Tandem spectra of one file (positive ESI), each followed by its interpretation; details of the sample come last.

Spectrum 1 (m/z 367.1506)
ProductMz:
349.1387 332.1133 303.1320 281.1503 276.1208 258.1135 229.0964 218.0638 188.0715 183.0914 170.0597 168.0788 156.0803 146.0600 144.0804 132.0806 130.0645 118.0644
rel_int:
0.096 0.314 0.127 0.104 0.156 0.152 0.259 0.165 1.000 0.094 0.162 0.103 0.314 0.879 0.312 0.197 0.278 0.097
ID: Precursor loses H2O + NH3 to 332.1133, C3H2O3 to 281.1503. Likely 1-beta-D-Glucopyranosyl-L-tryptophan, NC(Cc1cn(C2OC(CO)C(O)C(O)C2O)c2ccccc12)C(=O)O (C17H22N2O7, [M+H]+). Class: Nucleoside and nucleotide analogues. Elutes at 0.7 min.
Chance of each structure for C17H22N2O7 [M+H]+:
- 1-beta-D-Glucopyranosyl-L-tryptophan, NC(Cc1cn(C2OC(CO)C(O)C(O)C2O)c2ccccc12)C(=O)O, p=0.70
- Tryptophan 2-C-mannoside, NC(Cc1c(C2OC(CO)C(O)C(O)C2O)[nH]c2ccccc12)C(=O)O, p=0.09
- something else, p=0.21

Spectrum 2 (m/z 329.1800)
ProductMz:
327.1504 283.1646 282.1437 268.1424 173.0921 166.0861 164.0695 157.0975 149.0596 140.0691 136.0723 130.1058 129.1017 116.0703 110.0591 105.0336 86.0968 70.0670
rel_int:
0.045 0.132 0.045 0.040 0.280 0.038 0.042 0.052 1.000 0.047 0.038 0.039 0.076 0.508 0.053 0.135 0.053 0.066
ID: Fragments with one fitting formula: 173.0921 C7H13N2O3+, 157.0975 C7H13N2O2+, 116.0703 C5H10NO2+, 86.0968 C5H12N+. No confident formula. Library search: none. Elutes at 0.8 min.

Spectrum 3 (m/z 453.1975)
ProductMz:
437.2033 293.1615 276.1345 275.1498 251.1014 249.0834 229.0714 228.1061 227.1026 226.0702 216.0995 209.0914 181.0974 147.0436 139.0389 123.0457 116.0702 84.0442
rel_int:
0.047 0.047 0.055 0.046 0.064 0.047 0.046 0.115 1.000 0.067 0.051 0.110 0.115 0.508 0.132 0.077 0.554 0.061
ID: Ion formula probably C20H29N4O8+. Elutes at 0.6 min.

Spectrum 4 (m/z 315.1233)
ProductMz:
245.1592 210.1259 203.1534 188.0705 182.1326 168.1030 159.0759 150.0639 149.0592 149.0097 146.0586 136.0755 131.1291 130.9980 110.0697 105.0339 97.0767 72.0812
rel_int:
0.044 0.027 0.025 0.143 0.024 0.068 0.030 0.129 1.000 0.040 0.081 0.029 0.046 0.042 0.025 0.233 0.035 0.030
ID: Likely Diethylene glycol dibenzoate, O=C(OCCOCCOC(=O)c1ccccc1)c1ccccc1 (C18H18O5, [M+H]+). This scan alone may not settle the call. Elutes at 1.0 min.
Chance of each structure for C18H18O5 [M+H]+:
- Diethylene glycol dibenzoate, O=C(OCCOCCOC(=O)c1ccccc1)c1ccccc1, p=0.77
- something else, p=0.23

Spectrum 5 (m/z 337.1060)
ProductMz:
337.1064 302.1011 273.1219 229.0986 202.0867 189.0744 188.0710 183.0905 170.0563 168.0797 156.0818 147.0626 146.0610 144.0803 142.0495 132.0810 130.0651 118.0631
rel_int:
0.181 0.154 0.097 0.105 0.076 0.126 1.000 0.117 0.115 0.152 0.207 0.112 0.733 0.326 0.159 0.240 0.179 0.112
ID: Ion formula probably C18H18NaO5+. This ion alone may not settle the call. Much of the strong signal is not assigned to this ion. Elutes at 0.9 min.

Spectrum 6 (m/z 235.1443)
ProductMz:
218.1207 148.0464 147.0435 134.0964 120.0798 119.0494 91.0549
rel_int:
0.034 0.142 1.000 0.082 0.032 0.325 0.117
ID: Tentatively Coumaroyl putrescin, NCCCCNC(=O)C=Cc1ccc(O)cc1 (C13H18N2O2, [M+H]+). Class: Cinnamic acids and derivatives. Elutes at 1.2 min.
Chance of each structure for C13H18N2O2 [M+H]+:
- Coumaroyl putrescin, NCCCCNC(=O)C=Cc1ccc(O)cc1, p=0.58
- something else, p=0.42

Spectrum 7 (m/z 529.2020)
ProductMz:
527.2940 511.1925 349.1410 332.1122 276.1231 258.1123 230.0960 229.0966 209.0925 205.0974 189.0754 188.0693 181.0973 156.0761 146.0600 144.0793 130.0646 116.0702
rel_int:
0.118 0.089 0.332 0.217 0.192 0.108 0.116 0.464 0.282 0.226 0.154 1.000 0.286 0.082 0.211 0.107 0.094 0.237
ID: Precursor loses C12H20O10 to 205.0974. C23H33N2O12+; most likely C23H32N2O12 as [M+H]+. No structure assigned. Elutes at 0.8 min.

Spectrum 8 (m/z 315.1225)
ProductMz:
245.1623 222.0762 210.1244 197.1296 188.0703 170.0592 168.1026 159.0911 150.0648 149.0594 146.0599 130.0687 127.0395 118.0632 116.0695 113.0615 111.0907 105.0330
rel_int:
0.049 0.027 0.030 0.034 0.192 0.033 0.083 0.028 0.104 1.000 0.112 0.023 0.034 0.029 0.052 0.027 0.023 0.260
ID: Likely Diethylene glycol dibenzoate, O=C(OCCOCCOC(=O)c1ccccc1)c1ccccc1 (C18H18O5, [M+H]+). This scan alone may not settle the call. Elutes at 1.0 min.
Chance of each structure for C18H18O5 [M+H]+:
- Diethylene glycol dibenzoate, O=C(OCCOCCOC(=O)c1ccccc1)c1ccccc1, p=0.77
- something else, p=0.23

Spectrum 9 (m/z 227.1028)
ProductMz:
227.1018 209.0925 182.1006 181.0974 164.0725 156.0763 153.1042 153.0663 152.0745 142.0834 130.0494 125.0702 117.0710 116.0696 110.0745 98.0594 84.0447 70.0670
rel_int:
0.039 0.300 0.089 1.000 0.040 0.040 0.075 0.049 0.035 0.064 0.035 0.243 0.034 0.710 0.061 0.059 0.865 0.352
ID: Precursor loses H2O to 209.0925, CH2O2 to 181.0974. Tentatively Cyclo(Pro-Glu), O=C(O)CCC1NC(=O)C2CCCN2C1=O or a related isomer (C10H14N2O4, [M+H]+). Class: Carboxylic acids and derivatives. Elutes at 0.5 min.
Chance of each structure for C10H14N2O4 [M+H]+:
- Cyclo(Pro-Glu), O=C(O)CCC1NC(=O)C2CCCN2C1=O, p=0.52
- CC(C(=O)O)N1CC(=O)N2CCCC2C1=O, p=0.04
- something else, p=0.44

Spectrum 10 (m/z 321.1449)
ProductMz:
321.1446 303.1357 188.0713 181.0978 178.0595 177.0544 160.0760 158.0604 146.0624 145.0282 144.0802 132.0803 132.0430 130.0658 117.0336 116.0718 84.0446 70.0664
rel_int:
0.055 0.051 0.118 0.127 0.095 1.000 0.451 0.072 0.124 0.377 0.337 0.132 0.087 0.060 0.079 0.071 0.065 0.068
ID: C16H21N2O5+; most likely C16H20N2O5 as [M+H]+. No structure assigned. Elutes at 0.9 min.

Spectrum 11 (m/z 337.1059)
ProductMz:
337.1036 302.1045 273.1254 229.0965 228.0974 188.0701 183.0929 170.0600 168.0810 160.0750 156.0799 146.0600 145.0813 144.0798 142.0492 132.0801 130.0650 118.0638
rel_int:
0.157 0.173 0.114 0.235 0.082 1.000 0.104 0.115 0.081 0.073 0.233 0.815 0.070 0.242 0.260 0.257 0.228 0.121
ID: Fragments with one fitting formula: 168.0810 C12H10N+, 142.0492 C6H8NO3+, 132.0801 C9H10N+, 130.0650 C9H8N+. No confident formula. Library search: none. Elutes at 1.0 min.

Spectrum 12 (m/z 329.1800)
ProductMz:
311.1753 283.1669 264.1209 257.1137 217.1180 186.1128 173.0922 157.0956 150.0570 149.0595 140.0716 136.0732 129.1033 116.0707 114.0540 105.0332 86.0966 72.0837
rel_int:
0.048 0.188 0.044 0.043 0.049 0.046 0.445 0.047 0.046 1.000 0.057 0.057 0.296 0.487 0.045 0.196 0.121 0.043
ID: Fragments with one fitting formula: 173.0922 C7H13N2O3+, 116.0707 C5H10NO2+, 86.0966 C5H12N+. No confident formula. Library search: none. Elutes at 0.8 min.

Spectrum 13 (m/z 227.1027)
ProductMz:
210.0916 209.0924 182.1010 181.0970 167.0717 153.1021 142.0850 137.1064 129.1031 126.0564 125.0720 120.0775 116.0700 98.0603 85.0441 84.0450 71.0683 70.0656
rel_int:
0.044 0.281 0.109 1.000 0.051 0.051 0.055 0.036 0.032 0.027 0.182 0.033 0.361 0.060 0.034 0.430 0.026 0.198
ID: Precursor loses H2O to 209.0924, CH2O2 to 181.0970. Tentatively Cyclo(Pro-Glu), O=C(O)CCC1NC(=O)C2CCCN2C1=O or a related isomer (C10H14N2O4, [M+H]+). Class: Carboxylic acids and derivatives. Elutes at 0.5 min.
Chance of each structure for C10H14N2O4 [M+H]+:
- Cyclo(Pro-Glu), O=C(O)CCC1NC(=O)C2CCCN2C1=O, p=0.52
- CC(C(=O)O)N1CC(=O)N2CCCC2C1=O, p=0.04
- something else, p=0.44

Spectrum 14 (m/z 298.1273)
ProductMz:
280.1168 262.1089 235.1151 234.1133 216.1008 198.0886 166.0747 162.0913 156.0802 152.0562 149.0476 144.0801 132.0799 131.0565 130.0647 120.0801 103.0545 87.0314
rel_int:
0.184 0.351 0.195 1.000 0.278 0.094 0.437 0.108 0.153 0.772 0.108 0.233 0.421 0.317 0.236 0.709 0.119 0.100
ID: Precursor loses H2O to 280.1168. C14H20NO6+; most likely C14H19NO6 as [M+H]+. No structure assigned. This scan alone may not settle the call. Elutes at 0.5 min.
Chance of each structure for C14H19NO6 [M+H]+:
- O=C(O)C(Cc1ccccc1)NCC1(O)OCC(O)C1O, p=0.18
- O=CC(NC(Cc1ccccc1)C(=O)O)C(O)C(O)CO (in silico), p=0.03
- something else, p=0.79

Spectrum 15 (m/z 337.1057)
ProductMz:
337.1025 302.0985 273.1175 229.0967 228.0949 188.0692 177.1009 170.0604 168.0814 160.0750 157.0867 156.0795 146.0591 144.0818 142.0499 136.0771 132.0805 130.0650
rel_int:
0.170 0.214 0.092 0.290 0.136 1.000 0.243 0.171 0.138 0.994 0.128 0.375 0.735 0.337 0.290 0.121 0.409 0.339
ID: Ion formula probably C18H18NaO5+. This ion alone may not settle the call. Much of the strong signal is not assigned to this ion. Elutes at 0.9 min.

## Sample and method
Source given for the study: food metagenome
Instrument: maXis
Sample: method: C18 reverse phase, positive ESI, maXis Impact HD; material: beverage; extract: ethanol-water
Dataset: GFOP - Food - Plate1-26;28
Tags: Food, Global FoodOmics, GFOP, Beverage
Accession: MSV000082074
